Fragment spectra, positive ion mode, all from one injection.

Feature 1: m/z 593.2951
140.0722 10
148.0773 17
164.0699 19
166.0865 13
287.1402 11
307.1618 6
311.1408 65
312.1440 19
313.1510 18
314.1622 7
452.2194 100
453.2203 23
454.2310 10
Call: Fragments: 452.2194 C25H30N3O5+, 313.1510 C13H21N4O5+, 311.1408 C18H19N2O3+, 287.1402 C16H19N2O3+, 166.0865 C9H12NO2+, 148.0773 C9H10NO+. Likely formula C32H40N4O7 ([M+H]+, ion C32H41N4O7+). Confidence 0.87. Elutes at 3.6 min.

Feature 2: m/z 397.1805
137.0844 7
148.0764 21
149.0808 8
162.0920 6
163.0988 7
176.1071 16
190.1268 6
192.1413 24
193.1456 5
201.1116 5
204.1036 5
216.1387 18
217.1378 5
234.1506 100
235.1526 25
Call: Assigned ions: 234.1506 C14H20NO2+, 216.1387 C14H18NO+, 176.1071 C11H14NO+, 148.0764 C9H10NO+. Tentative composition C19H29N2O5S+. Confidence 0.56. Elutes at 3.7 min.

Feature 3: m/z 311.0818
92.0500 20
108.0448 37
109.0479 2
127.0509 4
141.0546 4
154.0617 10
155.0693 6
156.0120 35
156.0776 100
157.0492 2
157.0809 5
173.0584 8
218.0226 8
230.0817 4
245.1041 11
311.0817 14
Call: Assigned ions: 156.0776 C6H10N3O2+, 108.0448 C6H6NO+. [M+H]+ of C12H14N4O4S, probably Sulfadimethoxine, COc1cc(NS(=O)(=O)c2ccc(N)cc2)nc(OC)n1. Confidence 0.79. Elutes at 3.9 min.
Ranked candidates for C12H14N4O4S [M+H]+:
  Sulfadimethoxine, COc1cc(NS(=O)(=O)c2ccc(N)cc2)nc(OC)n1: 79%
  sulphamoprine, COc1cc(OC)nc(NS(=O)(=O)c2ccc(N)cc2)n1: 9%
  Sulfadoxine, COc1ncnc(NS(=O)(=O)c2ccc(N)cc2)c1OC: 5%
  other: 7%

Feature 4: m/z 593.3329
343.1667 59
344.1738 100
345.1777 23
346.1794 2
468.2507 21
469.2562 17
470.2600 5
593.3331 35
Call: Fragments: 468.2507 C26H34N3O5+, 343.1667 C19H23N2O4+. Likely formula C33H44N4O6 ([M+H]+, ion C33H45N4O6+). Confidence 0.74. Elutes at 4.1 min.
Ranked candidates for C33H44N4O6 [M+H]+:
  CCC1=C(C)C(Cc2[nH]c(C=C3N=C(CC4NC(=O)C(C)C4CC)C(C)=C3CCC(=O)O)c(CCC(=O)O)c2C)NC1=O (in silico): 16%
  other: 84%

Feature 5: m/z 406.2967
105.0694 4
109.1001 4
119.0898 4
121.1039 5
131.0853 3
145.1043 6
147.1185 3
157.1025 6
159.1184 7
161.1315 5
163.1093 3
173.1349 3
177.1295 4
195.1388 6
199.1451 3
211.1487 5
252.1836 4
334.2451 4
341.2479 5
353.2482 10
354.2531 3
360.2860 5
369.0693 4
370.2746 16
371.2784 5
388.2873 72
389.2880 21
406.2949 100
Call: Precursor loses H2O to 388.2873. Candidate ion formulas, none certain: C24H40NO4+ (score 0.93, explains 50%). If right, neutral C24H39NO4, [M+H]+. Under C24H40NO4+: assigned ions: 388.2873 C24H38NO3+, 370.2746 C24H36NO2+, 353.2482 C24H33O2+, 159.1184 C12H15+. Elutes at 4.1 min.

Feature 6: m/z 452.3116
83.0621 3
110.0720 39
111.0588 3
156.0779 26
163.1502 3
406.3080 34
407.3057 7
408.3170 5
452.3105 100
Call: Precursor loses CH2O2 to 406.3080. Small ions: 110.0720 C5H8N3+. Commonly read as 110.0720 (histidine immonium), though other structures fit. Candidate ion formulas, none certain: C24H42N3O5+ (score 0.21, explains 73%). Elutes at 4.3 min.

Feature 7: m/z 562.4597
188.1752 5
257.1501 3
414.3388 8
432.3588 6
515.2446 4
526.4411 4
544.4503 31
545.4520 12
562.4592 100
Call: Precursor loses H2O to 544.4503, 2 H2O to 526.4411. Elutes at 4.9 min.

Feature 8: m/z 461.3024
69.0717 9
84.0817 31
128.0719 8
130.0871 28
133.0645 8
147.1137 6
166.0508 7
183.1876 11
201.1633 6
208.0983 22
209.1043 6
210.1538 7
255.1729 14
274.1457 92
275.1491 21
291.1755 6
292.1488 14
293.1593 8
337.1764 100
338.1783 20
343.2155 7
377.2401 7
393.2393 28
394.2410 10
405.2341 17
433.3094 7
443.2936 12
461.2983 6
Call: Precursor loses H2O to 443.2936, C5H8 to 393.2393. Peaks explained: 337.1764 C17H25N2O5+, 274.1457 C16H20NO3+. Likely formula C26H40N2O5 ([M+H]+, ion C26H41N2O5+). Confidence 0.86. Elutes at 5.0 min.

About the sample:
Sample origin: Mus musculus
Acquired on: maXis
Study design: Mice expressing Cre in ChAT or TH neurons were given DREADD stimulation or control injections, and fecal pellets (before and after injection) and cecal content were profiled by metabolomics. The design compares activated versus control mice, across time and gut site.
Sample metadata: extract: 50% methanol; method: C18 UHPLC maXis positive; treatment: DREADD stimulation; latitude and longitude as deposited: 34.15 N, 118.14 W; material: fecal pellet; time: post-injection day 5; genotype: TH-Cre
Dataset: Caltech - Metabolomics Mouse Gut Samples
